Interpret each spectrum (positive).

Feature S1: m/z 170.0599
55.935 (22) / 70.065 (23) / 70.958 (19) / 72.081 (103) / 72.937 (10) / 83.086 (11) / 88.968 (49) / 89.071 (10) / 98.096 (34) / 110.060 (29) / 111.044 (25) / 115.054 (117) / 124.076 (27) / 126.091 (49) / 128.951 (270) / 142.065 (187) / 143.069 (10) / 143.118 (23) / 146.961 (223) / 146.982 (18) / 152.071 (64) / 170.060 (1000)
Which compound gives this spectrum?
Precursor loses CO to 142.065. Composition C11H8NO+; not identified further. Retention time: 52 s.

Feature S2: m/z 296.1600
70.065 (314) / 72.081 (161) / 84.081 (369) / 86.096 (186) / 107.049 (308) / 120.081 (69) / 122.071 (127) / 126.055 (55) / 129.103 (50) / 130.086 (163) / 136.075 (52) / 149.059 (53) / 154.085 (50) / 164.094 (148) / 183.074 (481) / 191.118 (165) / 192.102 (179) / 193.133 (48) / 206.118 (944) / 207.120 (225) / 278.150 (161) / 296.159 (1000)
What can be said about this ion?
Precursor loses H2O to 278.150. Best ion formula, uncertain: C14H22N3O4+. The call may need more than this one scan. Retention time: 53 s.

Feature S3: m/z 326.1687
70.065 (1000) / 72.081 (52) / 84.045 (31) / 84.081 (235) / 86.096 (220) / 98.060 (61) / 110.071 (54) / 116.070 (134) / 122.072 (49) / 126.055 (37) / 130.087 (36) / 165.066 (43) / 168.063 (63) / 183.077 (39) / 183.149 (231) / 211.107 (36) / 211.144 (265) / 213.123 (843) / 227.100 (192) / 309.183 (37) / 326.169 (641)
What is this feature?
Best ion formula, uncertain: C13H25N3NaO5+. Retention time: 47 s.

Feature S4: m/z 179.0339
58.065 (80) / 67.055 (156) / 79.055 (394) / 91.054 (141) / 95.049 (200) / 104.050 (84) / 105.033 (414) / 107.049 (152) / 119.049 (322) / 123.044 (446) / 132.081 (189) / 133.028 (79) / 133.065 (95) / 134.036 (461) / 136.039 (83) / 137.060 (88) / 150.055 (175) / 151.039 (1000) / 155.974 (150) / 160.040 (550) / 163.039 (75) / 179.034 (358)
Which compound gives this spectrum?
Precursor loses CO to 151.039, C2H2O3 to 105.033. C9H7O4+; most likely C9H6O4 as [M+H]+. No structure assigned. Retention time: 53 s.

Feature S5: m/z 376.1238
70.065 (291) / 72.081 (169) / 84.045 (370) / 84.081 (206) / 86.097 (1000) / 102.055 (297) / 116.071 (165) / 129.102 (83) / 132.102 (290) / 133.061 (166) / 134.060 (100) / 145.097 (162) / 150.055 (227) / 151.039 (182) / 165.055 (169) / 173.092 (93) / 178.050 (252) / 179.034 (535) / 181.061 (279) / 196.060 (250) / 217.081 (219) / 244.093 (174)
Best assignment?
Precursor loses C6H12O6 to 196.060. Peaks explained: 179.034 C9H7O4+, 86.097 C5H12N+, 84.045 C4H6NO+. C15H22NO10+; most likely C15H21NO10 as [M+H]+. No structure assigned. Retention time: 50 s.

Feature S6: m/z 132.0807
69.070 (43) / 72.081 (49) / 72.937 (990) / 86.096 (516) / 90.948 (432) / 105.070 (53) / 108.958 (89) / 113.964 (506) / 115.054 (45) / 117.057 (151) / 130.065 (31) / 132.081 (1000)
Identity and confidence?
Best ion formula, uncertain: C9H10N+. Much of the strong signal is not assigned to this ion. Retention time: 52 s.

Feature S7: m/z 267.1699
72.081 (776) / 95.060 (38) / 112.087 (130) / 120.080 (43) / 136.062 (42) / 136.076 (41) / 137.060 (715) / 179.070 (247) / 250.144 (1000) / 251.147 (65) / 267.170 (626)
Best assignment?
Precursor loses NH3 to 250.144. [M+H]+ of C14H22N2O3, probably COc1cc(CCC(=O)NCCCCN)ccc1O. Likely class: Phenols. Retention time: 49 s.
Chance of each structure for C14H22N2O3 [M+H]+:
  COc1cc(CCC(=O)NCCCCN)ccc1O, p=0.76
  not listed, p=0.24

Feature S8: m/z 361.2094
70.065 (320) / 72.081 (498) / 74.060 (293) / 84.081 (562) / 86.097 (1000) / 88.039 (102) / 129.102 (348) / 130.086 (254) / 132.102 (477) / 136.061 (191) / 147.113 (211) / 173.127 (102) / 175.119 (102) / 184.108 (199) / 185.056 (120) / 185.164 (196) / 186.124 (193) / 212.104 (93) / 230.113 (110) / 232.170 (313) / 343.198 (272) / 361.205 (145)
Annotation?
Tentatively Gln-Thr-Leu, CC(C)CC(NC(=O)C(NC(=O)C(N)CCC(N)=O)C(C)O)C(=O)O or a related isomer (C15H28N4O6, [M+H]+). Retention time: 49 s.
Chance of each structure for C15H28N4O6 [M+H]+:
  Gln-Thr-Leu, CC(C)CC(NC(=O)C(NC(=O)C(N)CCC(N)=O)C(C)O)C(=O)O, p=0.29
  Gln-Thr-Ile, CCC(C)C(NC(=O)C(NC(=O)C(N)CCC(N)=O)C(C)O)C(=O)O, p=0.11
  not listed, p=0.60

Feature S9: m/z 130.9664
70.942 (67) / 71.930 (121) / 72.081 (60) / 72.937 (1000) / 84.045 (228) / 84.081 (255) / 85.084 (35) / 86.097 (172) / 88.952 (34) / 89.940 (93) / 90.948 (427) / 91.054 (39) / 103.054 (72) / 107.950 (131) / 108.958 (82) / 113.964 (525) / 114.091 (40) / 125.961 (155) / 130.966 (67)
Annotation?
Reads as iron adduct ion (FeC2H5NO2+). Retention time: 48 s.

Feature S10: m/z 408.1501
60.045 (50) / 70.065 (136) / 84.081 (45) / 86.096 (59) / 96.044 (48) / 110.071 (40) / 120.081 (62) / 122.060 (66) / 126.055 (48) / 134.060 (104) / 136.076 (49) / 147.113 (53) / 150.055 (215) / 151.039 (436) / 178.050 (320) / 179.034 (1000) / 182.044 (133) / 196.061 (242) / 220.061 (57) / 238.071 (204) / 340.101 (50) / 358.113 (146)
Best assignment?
Fragment formulas: 358.113 C15H20NO9+, 196.061 C9H10NO4+, 179.034 C9H7O4+, 178.050 C9H8NO3+, 151.039 C8H7O3+, 150.055 C8H8NO2+. C16H26NO11+; most likely C16H25NO11 as [M+H]+. No structure assigned. Likely class: Organooxygen compounds. Retention time: 52 s.
Chance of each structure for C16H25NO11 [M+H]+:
  COC1(C(=O)O)CC(O)C(NC(C)=O)C(C(OC(C)=O)C(O)COC(C)=O)O1 (in silico), p=0.08
  COC1(C(=O)O)CC(OC(C)=O)C(NC(C)=O)C(C(O)C(O)COC(C)=O)O1, p=0.04
  not listed, p=0.88

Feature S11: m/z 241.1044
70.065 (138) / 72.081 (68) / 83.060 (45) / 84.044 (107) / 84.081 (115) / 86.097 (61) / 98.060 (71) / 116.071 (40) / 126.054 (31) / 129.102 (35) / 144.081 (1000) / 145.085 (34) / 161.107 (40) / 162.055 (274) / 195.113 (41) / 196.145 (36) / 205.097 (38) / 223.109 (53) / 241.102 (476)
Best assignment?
Low-mass fragments fit 144.081 C10H10N+, 84.081 C5H10N+, 70.065 C4H8N+. Retention time: 51 s.

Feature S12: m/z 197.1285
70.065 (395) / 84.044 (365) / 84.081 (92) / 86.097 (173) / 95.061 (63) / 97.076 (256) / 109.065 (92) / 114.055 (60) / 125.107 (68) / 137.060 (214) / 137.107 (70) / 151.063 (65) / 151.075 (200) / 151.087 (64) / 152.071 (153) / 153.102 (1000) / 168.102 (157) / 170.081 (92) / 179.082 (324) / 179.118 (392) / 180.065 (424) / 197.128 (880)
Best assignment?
Precursor loses H2O to 179.118, C2H7N to 152.071. Best ion formula, uncertain: C10H17N2O2+. Retention time: 46 s.

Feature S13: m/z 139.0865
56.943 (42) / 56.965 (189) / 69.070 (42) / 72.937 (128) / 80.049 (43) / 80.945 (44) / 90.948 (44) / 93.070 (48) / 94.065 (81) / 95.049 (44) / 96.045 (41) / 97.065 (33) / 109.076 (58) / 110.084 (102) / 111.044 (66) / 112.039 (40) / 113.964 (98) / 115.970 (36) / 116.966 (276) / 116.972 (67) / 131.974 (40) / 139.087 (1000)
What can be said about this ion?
Precursor loses CH2O to 109.076, CH3NO to 94.065. Best ion formula, uncertain: C7H11N2O+. The call may need more than this one scan. Retention time: 50 s.

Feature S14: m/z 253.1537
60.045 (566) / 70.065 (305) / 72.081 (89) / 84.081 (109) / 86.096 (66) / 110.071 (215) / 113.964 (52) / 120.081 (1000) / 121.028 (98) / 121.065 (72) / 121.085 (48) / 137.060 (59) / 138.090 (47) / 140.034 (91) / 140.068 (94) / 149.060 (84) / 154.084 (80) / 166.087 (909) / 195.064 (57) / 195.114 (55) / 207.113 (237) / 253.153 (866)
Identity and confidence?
Precursor loses C2H6O to 207.113. Low-mass fragments fit 166.087 C9H12NO2+, 120.081 C8H10N+, 60.045 C2H6NO+. Formula candidates: C13H21N2O3+ 0.25. Retention time: 51 s.

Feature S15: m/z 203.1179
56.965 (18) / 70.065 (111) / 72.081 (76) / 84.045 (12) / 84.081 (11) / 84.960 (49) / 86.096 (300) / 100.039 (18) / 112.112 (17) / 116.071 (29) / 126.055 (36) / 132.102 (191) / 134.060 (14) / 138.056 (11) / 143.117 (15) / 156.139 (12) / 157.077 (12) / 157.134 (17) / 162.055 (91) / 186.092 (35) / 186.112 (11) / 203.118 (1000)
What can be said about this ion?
Precursor loses NH3 to 186.092. Best ion formula, uncertain: C12H15N2O+. A better scan would help confirm this. Retention time: 48 s.

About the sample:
Species: Homo sapiens
MS platform: Q Exactive
Study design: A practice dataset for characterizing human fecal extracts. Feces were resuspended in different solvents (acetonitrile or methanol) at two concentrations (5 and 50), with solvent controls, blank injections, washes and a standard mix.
Preparation in this study: Fecal samples resuspended in 5 or 50 percent ACN or MeOH; Q Exactive LC-MS/MS.
Run details: extract: 50% methanol; material: feces
Study: Fecal characterization test dataset
